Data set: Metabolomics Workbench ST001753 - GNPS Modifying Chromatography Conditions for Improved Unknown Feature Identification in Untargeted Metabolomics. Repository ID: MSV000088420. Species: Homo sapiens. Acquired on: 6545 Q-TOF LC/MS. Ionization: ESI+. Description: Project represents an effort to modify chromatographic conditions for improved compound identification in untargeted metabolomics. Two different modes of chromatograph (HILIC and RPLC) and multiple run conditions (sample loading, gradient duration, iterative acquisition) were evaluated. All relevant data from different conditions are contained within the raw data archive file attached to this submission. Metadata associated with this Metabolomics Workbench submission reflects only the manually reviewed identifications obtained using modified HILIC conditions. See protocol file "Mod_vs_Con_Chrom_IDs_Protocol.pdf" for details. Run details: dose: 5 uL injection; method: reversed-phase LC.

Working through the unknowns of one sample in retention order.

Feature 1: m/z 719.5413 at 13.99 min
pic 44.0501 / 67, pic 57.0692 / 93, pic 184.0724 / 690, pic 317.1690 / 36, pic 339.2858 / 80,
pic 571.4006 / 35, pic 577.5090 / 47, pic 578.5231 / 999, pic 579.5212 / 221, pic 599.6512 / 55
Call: Losses from the precursor: C2H8NO4P to 578.5231. Small ions: 57.0692 C4H9+, 44.0501 C2H6N+. No formula scored well. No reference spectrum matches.

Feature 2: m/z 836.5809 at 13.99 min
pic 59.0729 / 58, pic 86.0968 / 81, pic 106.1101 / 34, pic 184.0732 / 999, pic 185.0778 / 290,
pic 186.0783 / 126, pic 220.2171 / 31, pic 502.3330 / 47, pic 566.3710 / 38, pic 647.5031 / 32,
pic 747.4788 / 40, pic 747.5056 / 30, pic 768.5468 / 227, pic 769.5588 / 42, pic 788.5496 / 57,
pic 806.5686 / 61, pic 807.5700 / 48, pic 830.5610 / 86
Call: Ion formula probably C47H83NO9P+.
Peaks:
  86.0968 C5H12N+
  184.0732 C5H15NO4P+
  806.5686 C46H81NO8P+

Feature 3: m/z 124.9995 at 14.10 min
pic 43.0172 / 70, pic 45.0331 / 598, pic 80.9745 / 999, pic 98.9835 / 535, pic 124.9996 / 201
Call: C2H6O4P+; most likely C2H5O4P as [M+H]+. No structure assigned.
Possible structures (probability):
  0.22 O=P1(O)OCCO1 as [M+H]+
  0.08 2-Hydroxyethyl phosphate, O=P(O)(O)OCCO as [M+H-H2O]+
  0.70 none of these
Peaks:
  43.0172 C2H3O+
  45.0331 C2H5O+
  80.9745 H2O3P+
  98.9835 H4O4P+
  124.9996 precursor

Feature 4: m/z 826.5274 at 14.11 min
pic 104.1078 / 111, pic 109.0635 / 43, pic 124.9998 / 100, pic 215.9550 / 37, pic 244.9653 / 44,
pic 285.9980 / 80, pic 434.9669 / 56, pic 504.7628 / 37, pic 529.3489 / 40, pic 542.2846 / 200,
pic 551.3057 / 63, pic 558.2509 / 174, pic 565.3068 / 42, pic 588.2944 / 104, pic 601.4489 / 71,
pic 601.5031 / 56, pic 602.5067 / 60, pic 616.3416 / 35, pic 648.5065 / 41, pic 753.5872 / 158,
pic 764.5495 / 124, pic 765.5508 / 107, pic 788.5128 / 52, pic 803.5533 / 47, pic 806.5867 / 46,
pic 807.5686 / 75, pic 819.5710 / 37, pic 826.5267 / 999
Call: Small ions: 104.1078 C5H14NO+. Often a marker: 104.1078 (choline); isomers are possible. No formula scored well. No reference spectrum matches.

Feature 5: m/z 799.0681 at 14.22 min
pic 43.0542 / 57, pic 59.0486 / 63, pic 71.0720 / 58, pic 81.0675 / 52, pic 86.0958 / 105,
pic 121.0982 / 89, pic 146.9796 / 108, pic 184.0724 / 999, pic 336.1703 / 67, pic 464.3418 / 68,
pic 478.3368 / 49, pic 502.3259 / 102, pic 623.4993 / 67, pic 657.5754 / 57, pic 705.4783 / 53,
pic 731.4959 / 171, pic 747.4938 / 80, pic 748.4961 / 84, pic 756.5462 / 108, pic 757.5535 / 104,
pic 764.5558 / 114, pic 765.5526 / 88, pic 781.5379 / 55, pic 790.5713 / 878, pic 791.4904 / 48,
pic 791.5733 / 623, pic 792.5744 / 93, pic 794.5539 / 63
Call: Small ions: 86.0958 C5H12N+, 59.0486 C3H7O+, 43.0542 C3H7+. No formula scored well. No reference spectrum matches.

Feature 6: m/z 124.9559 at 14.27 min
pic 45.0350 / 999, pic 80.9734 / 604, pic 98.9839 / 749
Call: Likely inorganic or metal-containing ion.

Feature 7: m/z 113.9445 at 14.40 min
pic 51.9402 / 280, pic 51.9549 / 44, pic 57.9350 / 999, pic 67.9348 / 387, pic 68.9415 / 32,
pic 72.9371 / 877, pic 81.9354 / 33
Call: Likely inorganic or metal-containing ion.

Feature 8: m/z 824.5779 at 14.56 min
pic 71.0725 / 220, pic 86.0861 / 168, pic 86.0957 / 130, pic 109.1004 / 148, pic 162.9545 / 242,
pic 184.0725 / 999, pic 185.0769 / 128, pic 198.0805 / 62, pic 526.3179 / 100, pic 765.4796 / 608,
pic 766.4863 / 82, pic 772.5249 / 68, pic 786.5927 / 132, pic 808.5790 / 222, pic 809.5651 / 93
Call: Probably PC 38:5;O, C46H82NO9P, as [M+H]+.
